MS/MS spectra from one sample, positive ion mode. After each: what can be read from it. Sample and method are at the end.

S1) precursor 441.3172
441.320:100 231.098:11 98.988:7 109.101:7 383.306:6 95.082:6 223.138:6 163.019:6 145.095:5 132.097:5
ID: Ion formula probably C23H46NaO6+. Elutes at 7.4 min.

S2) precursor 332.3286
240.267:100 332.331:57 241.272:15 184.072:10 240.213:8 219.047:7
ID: Likely Benzyl-dimethyl-tetradecylammonium, CCCCCCCCCCCCCC[N+](C)(C)Cc1ccccc1 or a close isomer (C23H42N, [M]+). This scan alone may not settle the call. Elutes at 6.1 min.
Ranked candidates for C23H42N [M]+: Benzyl-dimethyl-tetradecylammonium, CCCCCCCCCCCCCC[N+](C)(C)Cc1ccccc1 74%; not listed 26%

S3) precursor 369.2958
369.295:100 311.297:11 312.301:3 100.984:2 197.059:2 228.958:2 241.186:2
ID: Reads as siloxane background ion. This scan alone may not settle the call. Elutes at 7.2 min.

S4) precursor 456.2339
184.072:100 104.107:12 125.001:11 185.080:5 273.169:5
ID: Tentatively the lipid LPC 11:1;O2 (C19H38NO9P, [M+H]+). Elutes at 3.5 min.

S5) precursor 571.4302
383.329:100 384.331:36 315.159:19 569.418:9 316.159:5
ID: Ion formula probably C36H59O5+. Another ion of the same compound would help confirm this. Elutes at 8.9 min.

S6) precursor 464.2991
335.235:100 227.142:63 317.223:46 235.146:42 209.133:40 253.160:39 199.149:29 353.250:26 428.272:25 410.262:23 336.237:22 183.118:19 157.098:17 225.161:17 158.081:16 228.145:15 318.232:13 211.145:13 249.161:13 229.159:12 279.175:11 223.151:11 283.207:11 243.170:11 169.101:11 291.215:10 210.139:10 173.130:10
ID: The ion is C26H42NO6+. This scan alone may not settle the call. Elutes at 4.5 min.

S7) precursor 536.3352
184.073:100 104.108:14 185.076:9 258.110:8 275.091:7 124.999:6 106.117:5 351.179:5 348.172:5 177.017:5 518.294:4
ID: Probably PC 18:1, C26H50NO8P, as [M+H]+. Elutes at 5.3 min.

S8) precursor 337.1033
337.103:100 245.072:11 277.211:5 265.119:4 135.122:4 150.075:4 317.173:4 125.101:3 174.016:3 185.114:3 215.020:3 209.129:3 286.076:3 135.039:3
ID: Ion formula probably C18H18NaO5+. This scan alone may not settle the call. Elutes at 5.6 min.

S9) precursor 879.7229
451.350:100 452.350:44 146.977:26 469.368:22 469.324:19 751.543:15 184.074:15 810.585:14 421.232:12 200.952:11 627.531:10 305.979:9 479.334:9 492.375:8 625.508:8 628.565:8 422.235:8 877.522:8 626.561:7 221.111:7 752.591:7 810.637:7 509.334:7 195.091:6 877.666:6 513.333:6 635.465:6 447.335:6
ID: Ion formula probably C58H96NaO4+. This scan alone may not settle the call. Elutes at 8.5 min.

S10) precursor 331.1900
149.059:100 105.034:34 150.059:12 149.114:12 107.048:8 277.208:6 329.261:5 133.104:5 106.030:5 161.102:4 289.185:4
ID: Ion formula probably C20H27O4+. This spectrum alone may not be enough to confirm it. Elutes at 5.6 min.

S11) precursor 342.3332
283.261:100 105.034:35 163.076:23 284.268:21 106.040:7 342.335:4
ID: Likely hexadecanoylcholine, CCCCCCCCCCCCCCCC(=O)OCC[N+](C)(C)C or a close isomer (C21H44NO2, [M]+). Elutes at 6.2 min.
Ranked candidates for C21H44NO2 [M]+: hexadecanoylcholine, CCCCCCCCCCCCCCCC(=O)OCC[N+](C)(C)C 73%; not listed 27%

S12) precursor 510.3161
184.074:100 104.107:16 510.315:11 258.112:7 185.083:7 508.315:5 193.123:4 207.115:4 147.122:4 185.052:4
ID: Tentatively the lipid LPC 16:1;O (C24H48NO8P, [M+H]+). Elutes at 5.4 min.

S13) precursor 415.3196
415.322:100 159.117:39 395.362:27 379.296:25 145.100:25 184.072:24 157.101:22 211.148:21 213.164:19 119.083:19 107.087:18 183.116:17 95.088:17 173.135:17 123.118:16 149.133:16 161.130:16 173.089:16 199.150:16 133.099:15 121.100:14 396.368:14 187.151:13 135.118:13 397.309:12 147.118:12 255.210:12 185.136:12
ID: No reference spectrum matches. No formula scored well. Mass differences fit H2O to 397.309. By mass alone: 159.117 C12H15+, 157.101 C12H13+, 149.133 C11H17+, 135.118 C10H15+, 123.118 C9H15+, 121.100 C9H13+. Elutes at 6.7 min.

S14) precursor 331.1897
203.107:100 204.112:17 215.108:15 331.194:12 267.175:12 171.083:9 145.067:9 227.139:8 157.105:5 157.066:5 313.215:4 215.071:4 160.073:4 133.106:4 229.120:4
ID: C20H27O4+; most likely C20H26O4 as [M+H]+. No structure assigned. This scan alone may not settle the call. Elutes at 4.6 min.

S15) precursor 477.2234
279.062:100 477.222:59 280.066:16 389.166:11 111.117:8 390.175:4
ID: [M+Na]+ of C27H34O6; a weak lead is CC(C)C(=O)OCC(C)(C)C(OC(=O)c1ccccc1C(=O)OCc1ccccc1)C(C)C or something close to it. Class: Benzene and substituted derivatives. Elutes at 7.2 min.
Ranked candidates for C27H34O6 [M+Na]+: CC(C)C(=O)OCC(C)(C)C(OC(=O)c1ccccc1C(=O)OCc1ccccc1)C(C)C 54%; CCCC(=O)OCC(C)(C)C(OC(=O)c1ccccc1C(=O)OCc1ccccc1)C(C)C 8%; CC(C)C(=O)OC(C(C)C)C(C)(C)COC(=O)c1ccccc1C(=O)OCc1ccccc1 (in silico) 3%; not listed 35%

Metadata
Source given for the study: animalia
Acquired on: maXis
Preparation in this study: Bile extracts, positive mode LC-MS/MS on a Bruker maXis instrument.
Material: bile
Method: positive mode LC-MS/MS, maXis
Project: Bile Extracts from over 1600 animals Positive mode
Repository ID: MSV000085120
